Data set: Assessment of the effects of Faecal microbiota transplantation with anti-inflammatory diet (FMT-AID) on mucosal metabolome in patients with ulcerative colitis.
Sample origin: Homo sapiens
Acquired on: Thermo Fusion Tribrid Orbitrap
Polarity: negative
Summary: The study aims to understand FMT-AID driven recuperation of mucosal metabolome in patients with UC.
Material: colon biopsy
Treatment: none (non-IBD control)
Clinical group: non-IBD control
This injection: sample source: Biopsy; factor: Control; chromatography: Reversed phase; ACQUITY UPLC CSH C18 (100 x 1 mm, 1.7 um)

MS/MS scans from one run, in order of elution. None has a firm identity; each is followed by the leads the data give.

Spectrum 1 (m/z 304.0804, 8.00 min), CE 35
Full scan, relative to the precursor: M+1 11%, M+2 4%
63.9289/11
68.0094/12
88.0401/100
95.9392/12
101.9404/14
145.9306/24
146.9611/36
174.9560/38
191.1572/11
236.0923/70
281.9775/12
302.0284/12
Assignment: Composition C13H15NNaO6-; not identified further. Another ion of the same compound would help confirm this. Some main peaks are unassigned, so the spectrum may be mixed.

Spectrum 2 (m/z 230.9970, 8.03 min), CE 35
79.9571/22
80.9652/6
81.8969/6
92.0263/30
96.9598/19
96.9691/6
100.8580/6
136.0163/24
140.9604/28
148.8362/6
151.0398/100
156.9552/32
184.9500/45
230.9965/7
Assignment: Likely formula C8H8O6S ([M-H]-, ion C8H7O6S-). This scan alone may not settle the call. Confidence 0.93. The spectrum may be mixed.
Possible structures for C8H8O6S [M-H]- (probability): methyl-4-hydroxybenzoate O-sulfate, COC(=O)c1ccc(OS(=O)(=O)O)cc1 44%; Vanillin-4-sulfate, COc1cc(C=O)ccc1OS(=O)(=O)O 4%; COC(=O)c1cccc(OS(=O)(=O)O)c1 (in silico) 3%; other 49%
Annotated peaks: 230.9965 = precursor; 151.0398 = C8H7O3- loss of SO3; 136.0163 = C7H4O3-•; 96.9598 = HO4S-; 92.0263 = C6H4O-•; 80.9652 = HO3S-

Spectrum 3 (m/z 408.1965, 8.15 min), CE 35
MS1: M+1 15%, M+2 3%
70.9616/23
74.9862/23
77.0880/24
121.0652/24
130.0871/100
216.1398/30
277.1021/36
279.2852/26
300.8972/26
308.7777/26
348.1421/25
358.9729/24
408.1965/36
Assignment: Ion formula probably C20H30N3O4S-.

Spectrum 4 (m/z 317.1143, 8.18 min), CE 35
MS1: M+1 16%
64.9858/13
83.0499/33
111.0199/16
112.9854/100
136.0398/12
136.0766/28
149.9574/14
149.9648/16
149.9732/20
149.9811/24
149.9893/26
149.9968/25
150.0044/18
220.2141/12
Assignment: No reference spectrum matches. No confident formula.

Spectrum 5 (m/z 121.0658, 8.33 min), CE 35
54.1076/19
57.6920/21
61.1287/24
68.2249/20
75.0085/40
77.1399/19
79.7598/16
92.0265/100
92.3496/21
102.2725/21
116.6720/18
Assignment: Composition C8H9O-; not identified further. The spectrum may be mixed.

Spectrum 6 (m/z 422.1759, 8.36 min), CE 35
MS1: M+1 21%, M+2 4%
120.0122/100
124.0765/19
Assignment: Likely formula C20H29N3O5S ([M-H]-, ion C20H28N3O5S-). This scan alone may not settle the call. Confidence 0.79.
Annotated peaks: 124.0765 = C7H10NO-; 120.0122 = C3H6NO2S-

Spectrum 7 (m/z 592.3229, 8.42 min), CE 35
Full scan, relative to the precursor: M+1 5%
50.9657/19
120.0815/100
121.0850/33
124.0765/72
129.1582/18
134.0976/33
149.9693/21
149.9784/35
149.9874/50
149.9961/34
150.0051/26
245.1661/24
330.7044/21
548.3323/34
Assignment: Likely formula C33H44N4O6 ([M-H]-, ion C33H43N4O6-). Class: Tetrapyrroles and derivatives. The selected precursor is its M+1 isotope peak. Confidence 0.93.

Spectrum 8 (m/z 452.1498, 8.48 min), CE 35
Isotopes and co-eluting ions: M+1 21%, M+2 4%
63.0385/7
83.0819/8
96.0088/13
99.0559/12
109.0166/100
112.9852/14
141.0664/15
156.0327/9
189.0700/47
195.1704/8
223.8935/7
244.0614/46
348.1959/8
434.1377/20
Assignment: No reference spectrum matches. Tentative formulas, best first: C20H26N3O7S- (score 0.81, explains 68%). If right, neutral C20H27N3O7S, [M-H]-. Assuming C20H26N3O7S-: peaks explained: 434.1377 C20H24N3O6S-, 244.0614 C13H10NO4-, 156.0327 C3H10NO4S-, 141.0664 C6H9N2O2-, 99.0559 C4H7N2O-, 96.0088 C4H2NO2-. Losses from the precursor: H2O to 434.1377.

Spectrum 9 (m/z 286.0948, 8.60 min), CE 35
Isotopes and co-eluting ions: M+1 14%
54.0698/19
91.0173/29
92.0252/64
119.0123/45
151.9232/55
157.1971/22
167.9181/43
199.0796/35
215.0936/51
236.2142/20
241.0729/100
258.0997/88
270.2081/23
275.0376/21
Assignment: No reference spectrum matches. No confident formula. Losses from the precursor: CO to 258.0997, CH3NO to 241.0729.

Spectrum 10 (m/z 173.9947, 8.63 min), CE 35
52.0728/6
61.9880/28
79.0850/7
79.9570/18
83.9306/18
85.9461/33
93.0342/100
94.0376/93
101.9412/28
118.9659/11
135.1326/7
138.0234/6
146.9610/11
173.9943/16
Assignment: Composition C6H5O4S-; not identified further. The selected precursor is its M+1 isotope peak. The spectrum may be mixed.

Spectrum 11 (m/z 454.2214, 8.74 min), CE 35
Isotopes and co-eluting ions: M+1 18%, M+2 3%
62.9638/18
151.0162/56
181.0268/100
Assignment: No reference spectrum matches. Tentative formulas, best first: C19H37NO9P- (score 0.88, explains 90%). If right, neutral C19H38NO9P, [M-H]-. Assuming C19H37NO9P-: peaks explained: 181.0268 C5H10O5P-, 151.0162 C4H8O4P-.

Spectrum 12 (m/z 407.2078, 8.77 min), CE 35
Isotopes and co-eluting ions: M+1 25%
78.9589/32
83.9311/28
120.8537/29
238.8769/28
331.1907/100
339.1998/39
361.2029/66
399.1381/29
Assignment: Composition C22H31O7-; not identified further.

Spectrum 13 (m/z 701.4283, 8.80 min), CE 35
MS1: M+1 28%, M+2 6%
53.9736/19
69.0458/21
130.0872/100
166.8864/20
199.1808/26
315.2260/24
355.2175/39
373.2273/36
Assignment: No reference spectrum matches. No confident formula.

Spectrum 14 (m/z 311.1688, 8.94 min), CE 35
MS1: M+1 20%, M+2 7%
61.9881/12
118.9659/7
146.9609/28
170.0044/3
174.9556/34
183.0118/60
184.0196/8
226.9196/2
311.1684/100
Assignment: Composition C17H27O3S-; not identified further.

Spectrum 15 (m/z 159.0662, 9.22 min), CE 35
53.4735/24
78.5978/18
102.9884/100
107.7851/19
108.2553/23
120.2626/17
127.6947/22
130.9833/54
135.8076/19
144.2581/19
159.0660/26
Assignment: Ion formula probably C7H11O4-. This scan alone may not settle the call. Some main peaks are unassigned, so the spectrum may be mixed. The spectrum may be mixed.

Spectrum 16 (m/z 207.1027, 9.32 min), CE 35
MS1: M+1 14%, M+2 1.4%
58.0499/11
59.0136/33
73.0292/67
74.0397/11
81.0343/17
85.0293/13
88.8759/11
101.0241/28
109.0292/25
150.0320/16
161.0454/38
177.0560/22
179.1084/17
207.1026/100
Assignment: Likely formula C12H16O3 ([M-H]-, ion C12H15O3-). Confidence 0.88.
Possible structures for C12H16O3 [M-H]- (probability): 3-hydroxy-2-methyl-5-pentylcyclohexa-2,5-diene-1,4-dione, CCCCCC1=CC(=O)C(C)=C(O)C1=O 14%; Elemicin, C=CCc1cc(OC)c(OC)c(OC)c1 4%; other 82%
Annotated peaks: 207.1026 = precursor; 177.0560 = C10H9O3- loss of C2H6; 150.0320 = C8H6O3-•; 109.0292 = C6H5O2- loss of C6H10O; 101.0241 = C4H5O3-; 85.0293 = C4H5O2-; 81.0343 = C5H5O-; 73.0292 = C3H5O2-; 59.0136 = C2H3O2-

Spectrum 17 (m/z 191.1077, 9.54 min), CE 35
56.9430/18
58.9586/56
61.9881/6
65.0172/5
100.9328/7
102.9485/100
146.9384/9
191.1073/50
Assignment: Ion formula probably C12H15O2-. Some main peaks are unassigned, so the spectrum may be mixed. The spectrum may be mixed.

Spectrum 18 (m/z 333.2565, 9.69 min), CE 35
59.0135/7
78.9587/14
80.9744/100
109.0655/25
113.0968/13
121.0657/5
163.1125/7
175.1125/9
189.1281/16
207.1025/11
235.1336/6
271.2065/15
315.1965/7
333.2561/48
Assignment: Ion formula probably C18H38O3P-. Confidence 0.68. The spectrum may be mixed.
Annotated peaks: 333.2561 = precursor; 80.9744 = H2O3P-; 78.9587 = O3P-

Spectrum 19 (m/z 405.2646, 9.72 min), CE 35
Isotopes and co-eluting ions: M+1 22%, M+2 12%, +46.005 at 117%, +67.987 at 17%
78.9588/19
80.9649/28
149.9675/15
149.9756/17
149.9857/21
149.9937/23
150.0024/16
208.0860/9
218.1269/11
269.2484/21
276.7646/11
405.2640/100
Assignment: Ion formula probably C24H37O5-. Another ion of the same compound would help confirm this. Some main peaks are unassigned, so the spectrum may be mixed.

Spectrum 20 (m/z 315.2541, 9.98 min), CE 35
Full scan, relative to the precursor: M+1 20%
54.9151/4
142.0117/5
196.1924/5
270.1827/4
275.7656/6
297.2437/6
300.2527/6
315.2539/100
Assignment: Ion formula probably C18H35O4-.

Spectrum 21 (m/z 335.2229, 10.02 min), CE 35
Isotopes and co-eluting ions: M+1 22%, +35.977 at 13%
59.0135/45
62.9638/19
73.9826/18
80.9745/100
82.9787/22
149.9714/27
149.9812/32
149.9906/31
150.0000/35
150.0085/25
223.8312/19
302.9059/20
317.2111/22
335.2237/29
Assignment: Ion formula probably C20H31O4-. Some main peaks are unassigned, so the spectrum may be mixed.

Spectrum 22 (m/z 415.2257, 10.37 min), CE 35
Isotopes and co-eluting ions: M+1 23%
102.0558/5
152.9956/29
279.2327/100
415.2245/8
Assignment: Tentatively CPA(18:2(9Z,12Z)/0:0), CCCCCC=CCC=CCCCCCCCC(=O)OCC1COP(=O)(O)O1 or a related isomer (C21H37O6P, [M-H]-). Confidence 0.69.
Possible structures for C21H37O6P [M-H]- (probability): CPA(18:2(9Z,12Z)/0:0), CCCCCC=CCC=CCCCCCCCC(=O)OCC1COP(=O)(O)O1 69%; other 31%
Annotated peaks: 415.2245 = precursor; 279.2327 = C18H31O2-; 152.9956 = C3H6O5P-

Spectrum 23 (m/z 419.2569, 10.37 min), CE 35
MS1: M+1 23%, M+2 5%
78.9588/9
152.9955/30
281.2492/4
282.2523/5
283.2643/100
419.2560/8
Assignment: Tentatively CPA(18:0/0:0), CCCCCCCCCCCCCCCCCC(=O)OCC1COP(=O)(O)O1 or a related isomer (C21H41O6P, [M-H]-). Class: Glycerophospholipids. Confidence 0.58.
Possible structures for C21H41O6P [M-H]- (probability): CPA(18:0/0:0), CCCCCCCCCCCCCCCCCC(=O)OCC1COP(=O)(O)O1 58%; other 42%
Annotated peaks: 419.2560 = precursor; 283.2643 = C18H35O2-; 152.9955 = C3H6O5P-; 78.9588 = O3P-

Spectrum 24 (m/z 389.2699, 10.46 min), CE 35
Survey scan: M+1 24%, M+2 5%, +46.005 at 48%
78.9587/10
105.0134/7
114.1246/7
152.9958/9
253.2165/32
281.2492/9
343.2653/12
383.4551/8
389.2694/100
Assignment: Composition C24H37O4-; not identified further.

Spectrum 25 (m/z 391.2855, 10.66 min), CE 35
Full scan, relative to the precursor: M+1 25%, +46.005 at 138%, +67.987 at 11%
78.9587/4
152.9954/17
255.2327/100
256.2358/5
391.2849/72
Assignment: Likely Deoxycholic acid, CC(CCC(=O)O)C1CCC2C3CCC4CC(O)CCC4(C)C3CC(O)C12C or a close isomer (C24H40O4, [M-H]-). Class: Steroids and steroid derivatives. Confidence 0.78.
Possible structures for C24H40O4 [M-H]- (probability): Deoxycholic acid, CC(CCC(=O)O)C1CCC2C3CCC4CC(O)CCC4(C)C3CC(O)C12C 38%; CC(CCC(=O)O)C1CCC2C3CCC4CC(O)CCC4(C)C3C(O)CC12C 4%; Hyodeoxycholic acid, CC(CCC(=O)O)C1CCC2C3CC(O)C4CC(O)CCC4(C)C3CCC12C 4%; other 54%
Annotated peaks: 391.2849 = precursor; 255.2327 = C16H31O2-

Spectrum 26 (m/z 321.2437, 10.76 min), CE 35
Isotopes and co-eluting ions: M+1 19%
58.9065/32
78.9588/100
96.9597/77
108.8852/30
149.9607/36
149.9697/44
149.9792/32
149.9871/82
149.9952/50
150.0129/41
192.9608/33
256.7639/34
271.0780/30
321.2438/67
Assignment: Composition C20H33O3-; not identified further. This scan alone may not settle the call. Some main peaks are unassigned, so the spectrum may be mixed.

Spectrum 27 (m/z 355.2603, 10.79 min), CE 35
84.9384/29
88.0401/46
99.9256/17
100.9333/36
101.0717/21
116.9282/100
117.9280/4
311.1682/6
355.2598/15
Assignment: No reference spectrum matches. No confident formula. The spectrum may be mixed.

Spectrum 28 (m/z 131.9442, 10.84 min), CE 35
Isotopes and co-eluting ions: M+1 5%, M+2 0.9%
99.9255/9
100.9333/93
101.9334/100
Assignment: Reads as inorganic or metal-containing ion. Confidence 0.80.

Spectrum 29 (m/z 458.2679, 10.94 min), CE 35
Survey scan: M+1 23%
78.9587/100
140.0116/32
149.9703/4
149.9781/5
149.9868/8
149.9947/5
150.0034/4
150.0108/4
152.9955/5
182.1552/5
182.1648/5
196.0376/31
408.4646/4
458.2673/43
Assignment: Tentatively the lipid LPE 18:2 (C23H44NO7P, [M-H-H2O]-). Another ion of the same compound would help confirm this. Confidence 0.58.
Annotated peaks: 458.2673 = precursor; 196.0376 = C5H11NO5P-; 182.1552 = C11H20NO-; 152.9955 = C3H6O5P-; 140.0116 = C2H7NO4P-; 78.9587 = O3P-
